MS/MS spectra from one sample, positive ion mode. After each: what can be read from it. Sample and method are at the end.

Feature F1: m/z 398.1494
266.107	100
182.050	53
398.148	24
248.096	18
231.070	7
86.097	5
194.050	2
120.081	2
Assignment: [M+H]+ of C16H23N5O5S, probably 2-Methylthioribosyl-trans-zeatin, CSc1nc(NCC=C(C)CO)c2ncn(C3OC(CO)C(O)C3O)c2n1. Estimated probability 0.70. RT = 5.0 min.
Peak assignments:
  86.097 C5H12N+
  182.050 C6H8N5S+
  231.070 C11H11N4S+
  266.107 C11H16N5OS+ from *n1cnc2c(NCC=C(C)CO)nc(SC)nc21
  398.148 C16H24N5O5S+ (precursor)
Possible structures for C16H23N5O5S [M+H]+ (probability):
  2-Methylthioribosyl-trans-zeatin, CSc1nc(NCC=C(C)CO)c2ncn(C3OC(CO)C(O)C3O)c2n1 (0.70)
  other (0.30)

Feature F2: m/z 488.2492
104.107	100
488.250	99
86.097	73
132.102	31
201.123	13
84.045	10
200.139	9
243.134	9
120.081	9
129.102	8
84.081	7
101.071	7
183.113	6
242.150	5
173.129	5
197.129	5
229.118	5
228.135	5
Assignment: Fragments with one fitting formula: 173.129 C8H17N2O2+, 132.102 C6H14NO2+, 129.102 C6H13N2O+, 120.081 C8H10N+, 104.107 C5H14NO+, 101.071 C4H9N2O+, 86.097 C5H12N+, 84.081 C5H10N+, 84.045 C4H6NO+. RT = 4.5 min

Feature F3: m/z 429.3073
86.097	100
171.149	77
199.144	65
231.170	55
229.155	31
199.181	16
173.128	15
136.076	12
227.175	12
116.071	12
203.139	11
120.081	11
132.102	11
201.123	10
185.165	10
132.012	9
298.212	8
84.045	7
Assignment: Likely formula C21H40N4O5 ([M+H]+, ion C21H41N4O5+). Estimated probability 0.90. RT = 4.5 min.
Peak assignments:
  84.045 C4H6NO+
  86.097 C5H12N+
  116.071 C5H10NO2+
  120.081 C8H10N+
  132.102 C6H14NO2+
  136.076 C8H10NO+
  171.149 C9H19N2O+
  173.128 C8H17N2O2+
  185.165 C10H21N2O+
  199.144 C10H19N2O2+
  199.181 C11H23N2O+
  201.123 C9H17N2O3+
  203.139 C9H19N2O3+
  227.175 C12H23N2O2+
  229.155 C11H21N2O3+
  231.170 C11H23N2O3+
  298.212 C15H28N3O3+

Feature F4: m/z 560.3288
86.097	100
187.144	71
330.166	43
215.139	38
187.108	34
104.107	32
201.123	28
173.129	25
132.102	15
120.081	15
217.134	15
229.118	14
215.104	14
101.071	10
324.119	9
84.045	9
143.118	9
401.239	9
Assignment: Ion formula probably C25H46N5O9+. Another ion of the same compound would help confirm this. Estimated probability 0.72. RT = 4.7 min.
Peak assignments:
  84.045 C4H6NO+
  86.097 C5H12N+
  101.071 C4H9N2O+
  104.107 C5H14NO+
  120.081 C8H10N+
  132.102 C6H14NO2+
  143.118 C7H15N2O+
  173.129 C8H17N2O2+
  187.108 C8H15N2O3+
  187.144 C9H19N2O2+
  201.123 C9H17N2O3+
  215.104 C9H15N2O4+
  215.139 C10H19N2O3+
  217.134 C13H17N2O+
  229.118 C10H17N2O4+
  330.166 C14H24N3O6+
  401.239 C18H33N4O6+

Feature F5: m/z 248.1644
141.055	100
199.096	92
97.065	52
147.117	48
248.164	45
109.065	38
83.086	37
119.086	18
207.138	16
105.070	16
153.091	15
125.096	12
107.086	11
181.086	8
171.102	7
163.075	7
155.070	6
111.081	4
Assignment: Composition C15H22NO2+; not identified further. Another ion of the same compound would help confirm this. Estimated probability 0.97. RT = 4.6 min.
Peak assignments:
  83.086 C6H11+
  97.065 C6H9O+
  105.070 C8H9+
  107.086 C8H11+
  109.065 C7H9O+
  111.081 C7H11O+
  119.086 C9H11+
  125.096 C8H13O+
  147.117 C11H15+
  153.091 C9H13O2+ (loss of C6H9N)
  163.075 C10H11O2+ (loss of C5H11N)
  207.138 C13H19O2+ (loss of C2H3N)
  248.164 C15H22NO2+ (precursor)

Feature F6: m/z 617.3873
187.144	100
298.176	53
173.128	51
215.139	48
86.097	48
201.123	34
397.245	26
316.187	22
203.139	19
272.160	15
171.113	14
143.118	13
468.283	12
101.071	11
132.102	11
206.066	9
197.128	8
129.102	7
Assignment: Ion formula probably C28H53N6O9+. The call may need more than this one scan. Estimated probability 0.71. RT = 4.9 min.
Peak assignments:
  86.097 C5H12N+
  101.071 C4H9N2O+
  129.102 C6H13N2O+
  132.102 C6H14NO2+
  143.118 C7H15N2O+
  171.113 C8H15N2O2+
  173.128 C8H17N2O2+
  187.144 C9H19N2O2+
  197.128 C10H17N2O2+
  201.123 C9H17N2O3+
  203.139 C9H19N2O3+
  206.066 C7H12NO6+
  215.139 C10H19N2O3+
  272.160 C12H22N3O4+
  298.176 C14H24N3O4+
  316.187 C14H26N3O5+
  468.283 C22H38N5O6+
Possible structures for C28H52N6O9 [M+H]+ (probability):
  CCC(=O)NCCCCCN(O)C(=O)CCC(=O)NCCCCCN(O)C(=O)CCC(=O)NCCCCCN(O)C(C)=O (0.31)
  other (0.69)

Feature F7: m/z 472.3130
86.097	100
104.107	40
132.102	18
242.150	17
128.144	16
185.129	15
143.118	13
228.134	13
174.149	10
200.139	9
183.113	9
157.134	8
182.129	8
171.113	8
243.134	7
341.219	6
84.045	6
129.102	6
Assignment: Likely formula C22H41N5O6 ([M+H]+, ion C22H42N5O6+). Estimated probability 0.79. RT = 4.5 min.
Peak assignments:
  84.045 C4H6NO+
  86.097 C5H12N+
  104.107 C5H14NO+
  128.144 C8H18N+
  129.102 C6H13N2O+
  132.102 C6H14NO2+
  143.118 C7H15N2O+
  157.134 C8H17N2O+
  171.113 C8H15N2O2+
  174.149 C9H20NO2+
  182.129 C9H16N3O+
  183.113 C9H15N2O2+
  185.129 C9H17N2O2+
  200.139 C9H18N3O2+
  228.134 C10H18N3O3+
  242.150 C11H20N3O3+
  243.134 C11H19N2O4+
  341.219 C16H29N4O4+

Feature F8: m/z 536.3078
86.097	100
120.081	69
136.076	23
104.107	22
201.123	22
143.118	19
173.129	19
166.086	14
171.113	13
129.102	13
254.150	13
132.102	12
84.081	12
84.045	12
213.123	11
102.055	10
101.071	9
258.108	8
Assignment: Ion formula probably C26H42N5O7+. The call may need more than this one scan. Estimated probability 0.77. RT = 4.7 min.
Peak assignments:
  84.045 C4H6NO+
  84.081 C5H10N+
  86.097 C5H12N+
  101.071 C4H9N2O+
  102.055 C4H8NO2+
  104.107 C5H14NO+
  120.081 C8H10N+
  129.102 C6H13N2O+
  132.102 C6H14NO2+
  136.076 C8H10NO+
  143.118 C7H15N2O+
  166.086 C9H12NO2+
  171.113 C8H15N2O2+
  173.129 C8H17N2O2+
  201.123 C9H17N2O3+
  213.123 C10H17N2O3+
  254.150 C12H20N3O3+
  258.108 C10H16N3O5+
Possible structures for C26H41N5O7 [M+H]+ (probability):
  CCC(C)C(N)C(=O)NC(CCC(=O)O)C(=O)NC(CCCCN)C(=O)NC(Cc1ccccc1)C(=O)O (in silico) (0.14)
  other (0.86)

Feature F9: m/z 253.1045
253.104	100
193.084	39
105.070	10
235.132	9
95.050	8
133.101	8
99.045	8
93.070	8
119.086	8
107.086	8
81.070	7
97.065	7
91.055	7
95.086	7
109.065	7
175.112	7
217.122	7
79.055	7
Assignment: Likely formula C11H18O5 ([M+Na]+, ion C11H18NaO5+). Estimated probability 0.79. RT = 5.0 min.
Peak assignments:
  79.055 C6H7+
  81.070 C6H9+
  91.055 C7H7+
  93.070 C7H9+
  95.050 C6H7O+
  95.086 C7H11+
  97.065 C6H9O+
  99.045 C5H7O2+
  105.070 C8H9+
  107.086 C8H11+
  109.065 C7H9O+
  119.086 C9H11+
  193.084 C9H14NaO3+ (loss of C2H4O2)
  253.104 C11H18NaO5+ (precursor)

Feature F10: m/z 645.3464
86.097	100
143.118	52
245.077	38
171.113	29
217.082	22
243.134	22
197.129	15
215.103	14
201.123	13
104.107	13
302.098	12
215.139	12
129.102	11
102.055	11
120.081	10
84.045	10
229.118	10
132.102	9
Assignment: Fragments with one fitting formula: 171.113 C8H15N2O2+, 143.118 C7H15N2O+, 132.102 C6H14NO2+, 129.102 C6H13N2O+, 120.081 C8H10N+, 104.107 C5H14NO+, 102.055 C4H8NO2+, 86.097 C5H12N+, 84.045 C4H6NO+. RT = 4.8 min

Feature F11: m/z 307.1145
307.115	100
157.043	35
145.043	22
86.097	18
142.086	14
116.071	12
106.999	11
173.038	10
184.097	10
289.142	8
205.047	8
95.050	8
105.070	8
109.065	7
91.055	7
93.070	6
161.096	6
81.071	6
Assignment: Tentative formulas, best first: C12H23N2O3S2+, score 0.75. The first would be C12H22N2O3S2 as [M+H]+. Assuming C12H23N2O3S2+: peaks explained: 205.047 C7H13N2OS2+, 184.097 C9H14NO3+, 173.038 C6H9N2O2S+, 161.096 C11H13O+, 157.043 C6H9N2OS+, 145.043 C5H9N2OS+, 142.086 C7H12NO2+, 116.071 C5H10NO2+, 109.065 C7H9O+, 106.999 C3H7S2+, 105.070 C8H9+, 95.050 C6H7O+, 93.070 C7H9+, 91.055 C7H7+, 86.097 C5H12N+, 81.071 C6H9+. RT = 4.7 min

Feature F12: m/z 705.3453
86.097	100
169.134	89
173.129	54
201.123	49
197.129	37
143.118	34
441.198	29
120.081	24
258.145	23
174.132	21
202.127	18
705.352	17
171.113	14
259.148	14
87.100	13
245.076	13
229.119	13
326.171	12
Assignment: Tentative formulas, best first: C33H49N6O11+, score 0.09. Fragments with one fitting formula: 173.129 C8H17N2O2+, 171.113 C8H15N2O2+, 169.134 C9H17N2O+, 143.118 C7H15N2O+, 120.081 C8H10N+, 86.097 C5H12N+. RT = 4.7 min

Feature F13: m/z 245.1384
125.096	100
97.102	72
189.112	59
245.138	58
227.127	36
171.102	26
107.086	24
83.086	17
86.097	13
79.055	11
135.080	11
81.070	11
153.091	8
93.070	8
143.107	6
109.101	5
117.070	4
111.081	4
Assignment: Losses from the precursor: H2O to 227.127, C6H10O5 to 83.086. Fragments with one fitting formula: 171.102 C9H15O3+, 143.107 C8H15O2+, 125.096 C8H13O+, 107.086 C8H11+, 97.102 C7H13+, 93.070 C7H9+, 86.097 C5H12N+, 83.086 C6H11+, 81.070 C6H9+, 79.055 C6H7+. RT = 4.9 min

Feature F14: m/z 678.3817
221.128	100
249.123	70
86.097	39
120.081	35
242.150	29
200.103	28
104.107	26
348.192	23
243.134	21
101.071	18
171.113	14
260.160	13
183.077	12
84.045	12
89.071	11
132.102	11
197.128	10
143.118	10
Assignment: Fragments with one fitting formula: 171.113 C8H15N2O2+, 143.118 C7H15N2O+, 132.102 C6H14NO2+, 120.081 C8H10N+, 104.107 C5H14NO+, 101.071 C4H9N2O+, 89.071 C3H9N2O+, 86.097 C5H12N+, 84.045 C4H6NO+. RT = 4.9 min

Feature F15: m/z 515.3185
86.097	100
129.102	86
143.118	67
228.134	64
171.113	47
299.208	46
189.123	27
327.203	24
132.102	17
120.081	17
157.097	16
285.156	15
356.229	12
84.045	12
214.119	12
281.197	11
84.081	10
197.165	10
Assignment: Tentative formulas, best first: C23H43N6O7+, score 0.40. Fragments with one fitting formula: 171.113 C8H15N2O2+, 157.097 C7H13N2O2+, 143.118 C7H15N2O+, 132.102 C6H14NO2+, 129.102 C6H13N2O+, 120.081 C8H10N+, 86.097 C5H12N+, 84.081 C5H10N+. RT = 4.8 min

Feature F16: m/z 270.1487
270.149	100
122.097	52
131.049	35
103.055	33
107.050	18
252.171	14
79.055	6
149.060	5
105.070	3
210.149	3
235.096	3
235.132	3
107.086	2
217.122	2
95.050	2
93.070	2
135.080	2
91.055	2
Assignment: Likely formula C17H19NO2 ([M+H]+, ion C17H20NO2+). Estimated probability 0.88. RT = 4.5 min.
Peak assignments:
  79.055 C6H7+
  91.055 C7H7+
  93.070 C7H9+
  95.050 C6H7O+
  103.055 C8H7+
  105.070 C8H9+
  107.050 C7H7O+
  107.086 C8H11+
  122.097 C8H12N+
  131.049 C9H7O+
  135.080 C9H11O+
  149.060 C9H9O2+
  217.122 C14H17O2+ (loss of C3H3N)
  270.149 C17H20NO2+ (precursor)

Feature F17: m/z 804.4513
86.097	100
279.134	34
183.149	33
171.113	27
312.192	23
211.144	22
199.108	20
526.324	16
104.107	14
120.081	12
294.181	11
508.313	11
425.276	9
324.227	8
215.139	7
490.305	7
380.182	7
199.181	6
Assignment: Fragments with one fitting formula: 171.113 C8H15N2O2+, 120.081 C8H10N+, 104.107 C5H14NO+, 86.097 C5H12N+. RT = 4.9 min

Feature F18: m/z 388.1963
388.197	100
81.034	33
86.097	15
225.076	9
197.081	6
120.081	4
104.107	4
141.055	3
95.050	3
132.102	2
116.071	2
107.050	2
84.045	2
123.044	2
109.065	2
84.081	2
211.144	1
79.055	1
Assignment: Fragments with one fitting formula: 141.055 C7H9O3+, 132.102 C6H14NO2+, 120.081 C8H10N+, 116.071 C5H10NO2+, 107.050 C7H7O+, 104.107 C5H14NO+, 95.050 C6H7O+, 86.097 C5H12N+, 84.045 C4H6NO+. RT = 4.8 min

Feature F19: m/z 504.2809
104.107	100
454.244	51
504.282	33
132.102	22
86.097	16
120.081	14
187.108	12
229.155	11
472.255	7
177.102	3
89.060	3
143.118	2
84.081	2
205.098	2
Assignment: Ion formula probably C25H38N5O6+. The call may need more than this one scan. Estimated probability 0.61. RT = 4.8 min.
Peak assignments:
  86.097 C5H12N+
  104.107 C5H14NO+
  120.081 C8H10N+
  132.102 C6H14NO2+
  187.108 C8H15N2O3+
  229.155 C11H21N2O3+
  472.255 C24H34N5O5+ (loss of CH4O)
  504.282 C25H38N5O6+ (precursor)

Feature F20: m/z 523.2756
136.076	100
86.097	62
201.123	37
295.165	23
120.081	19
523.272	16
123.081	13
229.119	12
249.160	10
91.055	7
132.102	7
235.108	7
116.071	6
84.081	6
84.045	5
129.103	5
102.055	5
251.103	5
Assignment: Likely formula C25H38N4O8 ([M+H]+, ion C25H39N4O8+). Likely class: Polypeptides. Estimated probability 0.87. RT = 4.9 min.
Peak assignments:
  84.045 C4H6NO+
  84.081 C5H10N+
  86.097 C5H12N+
  91.055 C7H7+
  102.055 C4H8NO2+
  116.071 C5H10NO2+
  120.081 C8H10N+
  129.103 C6H13N2O+
  132.102 C6H14NO2+
  136.076 C8H10NO+
  201.123 C9H17N2O3+
  229.119 C10H17N2O4+
  235.108 C12H15N2O3+
  249.160 C14H21N2O2+
  251.103 C12H15N2O4+
  295.165 C15H23N2O4+
  523.272 C25H39N4O8+ (precursor)

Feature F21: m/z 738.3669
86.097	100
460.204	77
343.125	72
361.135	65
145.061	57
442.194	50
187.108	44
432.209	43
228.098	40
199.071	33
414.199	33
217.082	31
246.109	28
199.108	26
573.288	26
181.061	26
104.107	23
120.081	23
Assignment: Fragments with one fitting formula: 145.061 C5H9N2O3+, 120.081 C8H10N+, 104.107 C5H14NO+, 86.097 C5H12N+. RT = 5.0 min

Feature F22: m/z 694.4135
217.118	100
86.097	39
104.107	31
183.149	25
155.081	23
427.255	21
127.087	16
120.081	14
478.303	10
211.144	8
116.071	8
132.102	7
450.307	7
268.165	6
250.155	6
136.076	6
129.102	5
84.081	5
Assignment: Ion formula probably C33H56N7O9+. Estimated probability 0.63. RT = 4.9 min.
Peak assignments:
  84.081 C5H10N+
  86.097 C5H12N+
  104.107 C5H14NO+
  116.071 C5H10NO2+
  120.081 C8H10N+
  127.087 C6H11N2O+
  129.102 C6H13N2O+
  132.102 C6H14NO2+
  136.076 C8H10NO+
  155.081 C7H11N2O2+
  183.149 C10H19N2O+
  211.144 C11H19N2O2+
  217.118 C9H17N2O4+
  250.155 C13H20N3O2+
  268.165 C13H22N3O3+
  427.255 C20H35N4O6+

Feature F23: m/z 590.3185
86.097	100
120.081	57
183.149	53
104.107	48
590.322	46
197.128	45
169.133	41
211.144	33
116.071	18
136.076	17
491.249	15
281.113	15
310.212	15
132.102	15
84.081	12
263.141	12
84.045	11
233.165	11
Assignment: Fragments with one fitting formula: 169.133 C9H17N2O+, 136.076 C8H10NO+, 132.102 C6H14NO2+, 120.081 C8H10N+, 116.071 C5H10NO2+, 104.107 C5H14NO+, 86.097 C5H12N+, 84.081 C5H10N+. RT = 4.9 min

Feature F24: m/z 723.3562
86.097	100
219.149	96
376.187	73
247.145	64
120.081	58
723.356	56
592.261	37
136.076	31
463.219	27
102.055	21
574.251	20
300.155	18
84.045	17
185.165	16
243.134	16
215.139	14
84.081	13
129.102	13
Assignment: Tentative formulas, best first: C33H51N6O12+, score 0.13. Fragments with one fitting formula: 136.076 C8H10NO+, 129.102 C6H13N2O+, 120.081 C8H10N+, 102.055 C4H8NO2+, 86.097 C5H12N+, 84.081 C5H10N+, 84.045 C4H6NO+. RT = 4.4 min

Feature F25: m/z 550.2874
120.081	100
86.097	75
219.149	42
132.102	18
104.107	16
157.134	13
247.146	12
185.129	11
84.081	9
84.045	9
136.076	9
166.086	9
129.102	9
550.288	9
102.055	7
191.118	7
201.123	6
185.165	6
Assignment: Likely formula C26H39N5O8 ([M+H]+, ion C26H40N5O8+). Likely class: Polypeptides. Estimated probability 0.89. RT = 4.5 min.
Peak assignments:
  84.045 C4H6NO+
  84.081 C5H10N+
  86.097 C5H12N+
  102.055 C4H8NO2+
  104.107 C5H14NO+
  120.081 C8H10N+
  129.102 C6H13N2O+
  132.102 C6H14NO2+
  136.076 C8H10NO+
  157.134 C8H17N2O+
  166.086 C9H12NO2+
  185.129 C9H17N2O2+
  185.165 C10H21N2O+
  191.118 C11H15N2O+
  201.123 C9H17N2O3+
  219.149 C13H19N2O+
  550.288 C26H40N5O8+ (precursor)

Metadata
Source given for the study: environmental samples
Instrument: Q Exactive
Material: seawater dissolved organic matter
Setting: sea foam
Extract: PPL solid-phase extraction
Method: positive mode
Data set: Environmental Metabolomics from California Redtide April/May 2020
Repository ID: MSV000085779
